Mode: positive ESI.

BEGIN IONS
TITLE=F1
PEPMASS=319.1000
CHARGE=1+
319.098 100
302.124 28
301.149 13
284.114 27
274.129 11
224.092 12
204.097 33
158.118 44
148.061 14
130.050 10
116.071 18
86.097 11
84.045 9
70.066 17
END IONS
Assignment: By mass alone: 130.050 C5H8NO3+, 116.071 C5H10NO2+, 86.097 C5H12N+, 84.045 C4H6NO+, 70.066 C4H8N+. Elutes at 293 s.

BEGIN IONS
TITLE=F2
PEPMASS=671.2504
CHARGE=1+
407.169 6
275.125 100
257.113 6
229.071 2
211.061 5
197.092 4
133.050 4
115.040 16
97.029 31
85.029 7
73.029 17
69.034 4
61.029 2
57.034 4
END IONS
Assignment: By mass alone: 115.040 C5H7O3+, 97.029 C5H5O2+, 85.029 C4H5O2+, 73.029 C3H5O2+. Elutes at 293 s.

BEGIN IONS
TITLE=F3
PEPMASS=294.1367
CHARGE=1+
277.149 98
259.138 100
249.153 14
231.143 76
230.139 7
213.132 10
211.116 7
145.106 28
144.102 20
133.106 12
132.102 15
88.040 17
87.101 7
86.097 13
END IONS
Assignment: Ion formula probably C12H24NO5S+. This spectrum alone may not be enough to confirm it. Much of the strong signal is not assigned to this ion. Elutes at 293 s.

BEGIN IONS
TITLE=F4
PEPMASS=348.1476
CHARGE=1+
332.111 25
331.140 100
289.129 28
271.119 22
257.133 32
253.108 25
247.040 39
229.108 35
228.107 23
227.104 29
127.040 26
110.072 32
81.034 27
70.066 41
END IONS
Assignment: Likely formula C14H22N2O8 ([M+H]+, ion C14H23N2O8+). The selected precursor is its M+1 isotope peak. Elutes at 293 s.

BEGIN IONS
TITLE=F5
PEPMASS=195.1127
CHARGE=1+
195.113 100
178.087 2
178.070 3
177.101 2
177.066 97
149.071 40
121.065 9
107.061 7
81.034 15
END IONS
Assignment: Likely formula C10H14N2O2 ([M+H]+, ion C10H15N2O2+). Elutes at 294 s.

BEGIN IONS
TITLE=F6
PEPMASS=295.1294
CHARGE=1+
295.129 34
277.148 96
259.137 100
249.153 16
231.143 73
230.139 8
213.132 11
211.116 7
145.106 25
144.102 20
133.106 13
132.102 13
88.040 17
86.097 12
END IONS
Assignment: By mass alone: 144.102 C7H14NO2+, 132.102 C6H14NO2+, 88.040 C3H6NO2+, 86.097 C5H12N+. Elutes at 294 s.

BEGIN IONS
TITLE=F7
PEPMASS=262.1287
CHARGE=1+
262.128 19 C11H20NO6+ precursor
244.120 17
216.124 69 C10H18NO4+
216.088 15 C9H14NO5+
184.097 11 C9H14NO3+
149.064 11
148.061 15 C5H10NO4+
130.050 21 C5H8NO3+
97.029 14 C5H5O2+
87.100 66
86.097 100 C5H12N+
84.045 10 C4H6NO+
72.082 17 C4H10N+
70.066 17 C4H8N+
END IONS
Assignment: Likely formula C11H19NO6 ([M+H]+, ion C11H20NO6+). Class: Carboxylic acids and derivatives. Elutes at 294 s.

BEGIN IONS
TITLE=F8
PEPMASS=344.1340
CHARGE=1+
344.137 59 C15H22NO8+ precursor
326.124 100 C15H20NO7+
308.114 68 C15H18NO6+
298.134 9
280.119 52 C14H18NO5+
216.103 8 C13H14NO2+
212.091 14
194.081 17 C10H12NO3+
182.082 28 C9H12NO3+
165.055 17 C9H9O3+
136.076 13 C8H10NO+
127.039 9 C6H7O3+
84.082 9 C5H10N+
70.066 10 C4H8N+
END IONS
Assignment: [M+H]+ of C15H21NO8; probably N-Fructosyl tyrosine, O=C(O)C(Cc1ccc(O)cc1)NCC1(O)OC(CO)C(O)C1O or a near isomer. Class: Carboxylic acids and derivatives. Elutes at 294 s.
Ranked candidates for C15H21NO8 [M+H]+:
N-Fructosyl tyrosine, O=C(O)C(Cc1ccc(O)cc1)NCC1(O)OC(CO)C(O)C1O: 26%
N-(1-deoxy-fructopyranos-1-yl)-tyrosine betaine, O=C(O)C(Cc1ccc(O)cc1)NCC1(O)OCC(O)C(O)C1O: 15%
O=C(O)C(Cc1ccc(O)cc1)NCC(=O)C(O)C(O)C(O)CO: 3%
none of these: 56%

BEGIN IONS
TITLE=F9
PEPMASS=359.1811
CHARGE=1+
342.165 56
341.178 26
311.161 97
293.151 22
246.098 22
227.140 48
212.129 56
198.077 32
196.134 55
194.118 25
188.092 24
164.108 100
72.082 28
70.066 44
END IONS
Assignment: Mass differences fit C5H8O4 to 227.140. By mass alone: 164.108 C10H14NO+, 72.082 C4H10N+, 70.066 C4H8N+. Elutes at 294 s.

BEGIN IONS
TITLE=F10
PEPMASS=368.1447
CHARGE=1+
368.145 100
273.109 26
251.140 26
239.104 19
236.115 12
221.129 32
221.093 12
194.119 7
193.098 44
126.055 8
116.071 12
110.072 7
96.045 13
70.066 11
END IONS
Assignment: Ranked ion formulas (unconfirmed): C16H22N3O7+, score 0.69. Under C16H22N3O7+: fragments: 273.109 C11H17N2O6+, 251.140 C13H19N2O3+, 239.104 C11H15N2O4+, 221.129 C12H17N2O2+, 221.093 C11H13N2O3+, 194.119 C11H16NO2+, 193.098 C10H13N2O2+, 126.055 C6H8NO2+, 116.071 C5H10NO2+, 110.072 C5H8N3+, 96.045 C5H6NO+, 70.066 C4H8N+. Mass differences fit C5H7NO3 to 239.104. Elutes at 294 s.

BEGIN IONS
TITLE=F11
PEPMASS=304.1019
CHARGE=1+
258.135 32
209.129 100
198.113 16 C10H16NO3+
196.097 59 C10H14NO3+
144.102 74 C7H14NO2+
142.050 82 C6H8NO3+
140.107 27 C8H14NO+
130.087 20 C6H12NO2+
124.040 69 C6H6NO2+
86.097 33 C5H12N+
85.029 21 C4H5O2+
84.082 21 C5H10N+
72.082 53 C4H10N+
70.066 20 C4H8N+
END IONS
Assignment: Likely formula C12H17NO8 ([M+H]+, ion C12H18NO8+). Elutes at 294 s.

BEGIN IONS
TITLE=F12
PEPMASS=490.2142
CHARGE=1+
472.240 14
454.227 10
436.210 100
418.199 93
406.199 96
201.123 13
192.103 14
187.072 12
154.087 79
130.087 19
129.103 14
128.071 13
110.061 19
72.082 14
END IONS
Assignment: By mass alone: 154.087 C8H12NO2+, 130.087 C6H12NO2+, 129.103 C6H13N2O+, 128.071 C6H10NO2+, 110.061 C6H8NO+, 72.082 C4H10N+. Elutes at 294 s.

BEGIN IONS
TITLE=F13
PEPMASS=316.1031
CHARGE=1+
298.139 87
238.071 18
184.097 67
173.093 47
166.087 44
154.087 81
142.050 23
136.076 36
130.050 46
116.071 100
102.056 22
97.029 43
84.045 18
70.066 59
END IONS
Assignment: By mass alone: 173.093 C7H13N2O3+, 154.087 C8H12NO2+, 142.050 C6H8NO3+, 136.076 C8H10NO+, 130.050 C5H8NO3+, 116.071 C5H10NO2+, 102.056 C4H8NO2+, 97.029 C5H5O2+, 84.045 C4H6NO+, 70.066 C4H8N+. Elutes at 294 s.

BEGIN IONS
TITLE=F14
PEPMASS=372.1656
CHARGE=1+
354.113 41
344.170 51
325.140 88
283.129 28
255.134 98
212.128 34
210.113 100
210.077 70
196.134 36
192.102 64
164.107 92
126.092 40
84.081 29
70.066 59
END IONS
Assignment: Mass differences fit C6H8O6 to 196.134, C6H12O6 to 192.102. By mass alone: 164.107 C10H14NO+, 126.092 C7H12NO+, 84.081 C5H10N+, 70.066 C4H8N+. Elutes at 294 s.

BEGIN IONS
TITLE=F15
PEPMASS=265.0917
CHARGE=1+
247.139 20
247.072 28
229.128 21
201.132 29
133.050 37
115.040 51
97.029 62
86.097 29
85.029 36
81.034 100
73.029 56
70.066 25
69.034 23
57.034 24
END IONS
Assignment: Mass differences fit C5H8O4 to 133.050, C6H12O6 to 85.029. By mass alone: 133.050 C5H9O4+, 115.040 C5H7O3+, 97.029 C5H5O2+, 86.097 C5H12N+, 85.029 C4H5O2+, 81.034 C5H5O+, 73.029 C3H5O2+, 70.066 C4H8N+, 69.034 C4H5O+, 57.034 C3H5O+. Elutes at 294 s.

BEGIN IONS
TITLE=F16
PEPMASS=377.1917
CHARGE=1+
359.145 22
342.155 70 C16H24NO7+
314.161 42 C15H24NO6+
311.161 60 C15H23N2O5+
260.096 46
259.093 23 C10H15N2O6+
245.114 30 C10H17N2O5+
230.140 45 C11H20NO4+
202.127 76
201.124 62 C9H17N2O3+
196.134 25 C11H18NO2+
86.097 59 C5H12N+
73.085 35
72.082 100 C4H10N+
END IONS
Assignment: Likely formula C16H28N2O8 ([M+H]+, ion C16H29N2O8+). Elutes at 295 s.

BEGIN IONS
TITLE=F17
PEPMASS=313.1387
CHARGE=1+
313.142 100 C14H21N2O6+ precursor
295.130 26 C14H19N2O5+
277.120 4 C14H17N2O4+
253.120 4 C12H17N2O4+
235.108 8 C12H15N2O3+
182.095 5 C10H14O3+•
162.092 20 C10H12NO+
137.046 27
114.056 10 C5H8NO2+
110.072 4
97.029 6 C5H5O2+
84.081 5 C5H10N+
81.034 4 C5H5O+
70.066 12 C4H8N+
END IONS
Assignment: Ion formula probably C14H21N2O6+. Another ion of the same compound would help confirm this. Elutes at 295 s.

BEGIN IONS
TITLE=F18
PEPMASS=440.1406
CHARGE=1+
422.137 11
332.100 30
296.100 100 C11H14N5O5+
278.150 20 C14H20N3O3+
277.148 18
276.145 16
260.140 13 C14H18N3O2+
259.137 13
258.135 15
231.143 10
230.140 11
152.057 23 C5H6N5O+
85.029 10 C4H5O2+
70.066 9 C4H8N+
END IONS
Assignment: Ion formula probably C17H22N5O9+. Elutes at 295 s.

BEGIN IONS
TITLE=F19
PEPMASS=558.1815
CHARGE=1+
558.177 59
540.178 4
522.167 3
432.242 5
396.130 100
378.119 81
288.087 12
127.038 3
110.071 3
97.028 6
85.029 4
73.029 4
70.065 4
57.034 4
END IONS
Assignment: Mass differences fit C6H10O5 to 396.130, C6H12O6 to 378.119. Elutes at 295 s.

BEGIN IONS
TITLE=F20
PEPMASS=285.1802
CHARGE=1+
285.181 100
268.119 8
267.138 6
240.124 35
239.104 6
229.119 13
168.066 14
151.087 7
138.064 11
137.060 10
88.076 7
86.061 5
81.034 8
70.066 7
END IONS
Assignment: Mass differences fit C2H7N to 240.124, C4H8 to 229.119. By mass alone: 168.066 C8H10NO3+, 151.087 C8H11N2O+, 88.076 C4H10NO+, 86.061 C4H8NO+, 81.034 C5H5O+, 70.066 C4H8N+. Elutes at 295 s.

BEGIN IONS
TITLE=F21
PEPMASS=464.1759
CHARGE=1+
464.179 16 C19H30NO12+ precursor
446.164 8
380.146 26
332.134 14 C14H22NO8+
302.131 6
286.093 9 C12H16NO7+
256.130 5
200.092 77 C9H14NO4+
182.082 100 C9H12NO3+
170.082 25 C8H12NO3+
152.071 15 C8H10NO2+
85.029 5 C4H5O2+
73.029 9 C3H5O2+
70.066 7 C4H8N+
END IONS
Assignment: Likely formula C19H29NO12 ([M+H]+, ion C19H30NO12+). Elutes at 295 s.

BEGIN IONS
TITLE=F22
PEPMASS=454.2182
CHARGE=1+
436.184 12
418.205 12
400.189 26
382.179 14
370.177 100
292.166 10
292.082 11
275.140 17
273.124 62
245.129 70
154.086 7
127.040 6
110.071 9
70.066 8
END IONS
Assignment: Ranked ion formulas (unconfirmed): C21H32N3O8+, score 0.54. If right, neutral C21H31N3O8, [M+H]+. Under C21H32N3O8+: main product ions: 400.189 C21H26N3O5+, 382.179 C21H24N3O4+, 370.177 C20H24N3O4+, 292.166 C15H22N3O3+, 292.082 C14H14NO6+, 275.140 C15H19N2O3+, 273.124 C15H17N2O3+, 245.129 C14H17N2O2+, 154.086 C8H12NO2+, 127.040 C6H7O3+, 110.071 C5H8N3+, 70.066 C4H8N+. Mass differences fit 3 H2O to 400.189, C6H10O5 to 292.166. Elutes at 295 s.

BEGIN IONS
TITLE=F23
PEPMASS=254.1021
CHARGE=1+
254.103 100 C12H16NO5+ precursor
237.125 13
236.129 26
236.093 10 C12H14NO4+
208.099 69
190.072 11 C7H12NO5+
178.073 14 C6H12NO5+
177.103 8
176.107 14 C11H14NO+
166.050 17 C8H8NO3+
165.055 18 C9H9O3+
162.092 15 C10H12NO+
72.081 9 C4H10N+
70.066 60 C4H8N+
END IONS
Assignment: Likely formula C12H15NO5 ([M+H]+, ion C12H16NO5+). Class: Carboxylic acids and derivatives. Elutes at 295 s.

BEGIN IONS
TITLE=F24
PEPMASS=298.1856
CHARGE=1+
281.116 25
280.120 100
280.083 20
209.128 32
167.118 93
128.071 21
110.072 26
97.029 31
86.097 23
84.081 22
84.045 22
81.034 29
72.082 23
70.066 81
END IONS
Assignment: By mass alone: 128.071 C6H10NO2+, 97.029 C5H5O2+, 86.097 C5H12N+, 84.081 C5H10N+, 84.045 C4H6NO+, 81.034 C5H5O+, 72.082 C4H10N+, 70.066 C4H8N+. Elutes at 295 s.

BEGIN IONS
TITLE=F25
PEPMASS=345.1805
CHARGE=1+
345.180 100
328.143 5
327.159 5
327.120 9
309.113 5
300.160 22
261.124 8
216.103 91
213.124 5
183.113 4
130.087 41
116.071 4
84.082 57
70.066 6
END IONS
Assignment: Ranked ion formulas (unconfirmed): C19H25N2O4+, score 0.69. If right, neutral C19H24N2O4, [M+H]+. Under C19H25N2O4+: peaks explained: 300.160 C18H22NO3+, 261.124 C14H17N2O3+, 216.103 C13H14NO2+, 213.124 C10H17N2O3+, 183.113 C9H15N2O2+, 130.087 C6H12NO2+, 116.071 C5H10NO2+, 84.082 C5H10N+, 70.066 C4H8N+. Mass differences fit CH3NO to 300.160. Elutes at 295 s.

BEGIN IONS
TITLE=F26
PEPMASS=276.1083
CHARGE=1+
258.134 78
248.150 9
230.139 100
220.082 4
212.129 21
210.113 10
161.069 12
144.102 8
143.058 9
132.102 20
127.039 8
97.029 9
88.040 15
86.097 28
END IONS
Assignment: By mass alone: 144.102 C7H14NO2+, 132.102 C6H14NO2+, 127.039 C6H7O3+, 97.029 C5H5O2+, 88.040 C3H6NO2+, 86.097 C5H12N+. Elutes at 295 s.

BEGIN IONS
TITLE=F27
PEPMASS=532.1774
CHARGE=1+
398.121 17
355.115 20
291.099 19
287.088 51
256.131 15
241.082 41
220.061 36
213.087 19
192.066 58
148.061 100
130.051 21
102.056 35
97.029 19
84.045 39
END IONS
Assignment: Ranked ion formulas (unconfirmed): C21H30N3O13+, score 0.10. By mass alone: 130.051 C5H8NO3+, 102.056 C4H8NO2+, 97.029 C5H5O2+, 84.045 C4H6NO+. Elutes at 296 s.

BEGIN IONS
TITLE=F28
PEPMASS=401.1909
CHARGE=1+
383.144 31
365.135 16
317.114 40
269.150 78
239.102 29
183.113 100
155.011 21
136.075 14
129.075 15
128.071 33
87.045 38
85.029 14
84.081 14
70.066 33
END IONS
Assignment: Mass differences fit C5H8O4 to 269.150. By mass alone: 128.071 C6H10NO2+, 87.045 C4H7O2+, 85.029 C4H5O2+, 84.081 C5H10N+, 70.066 C4H8N+. Elutes at 296 s.

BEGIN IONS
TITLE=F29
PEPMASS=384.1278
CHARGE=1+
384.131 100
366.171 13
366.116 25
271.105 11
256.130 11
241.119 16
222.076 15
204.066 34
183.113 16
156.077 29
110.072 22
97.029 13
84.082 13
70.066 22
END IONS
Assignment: Mass differences fit C6H10O5 to 222.076, C6H12O6 to 204.066. By mass alone: 156.077 C6H10N3O2+, 110.072 C5H8N3+, 97.029 C5H5O2+, 84.082 C5H10N+, 70.066 C4H8N+. Elutes at 296 s.

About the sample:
Source given for the study: cereal vinegar sediment (food)
Acquired on: Q Exactive HF-X
Study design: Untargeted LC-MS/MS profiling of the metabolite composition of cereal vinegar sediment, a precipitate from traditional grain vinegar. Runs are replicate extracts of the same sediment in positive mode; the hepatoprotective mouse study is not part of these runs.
Run details: method: positive mode, HSS T3, Q Exactive HF-X; extract: 80% methanol; material: cereal vinegar sediment
Study: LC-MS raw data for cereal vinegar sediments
Tags: cereal vinegar sediment, LC-MS
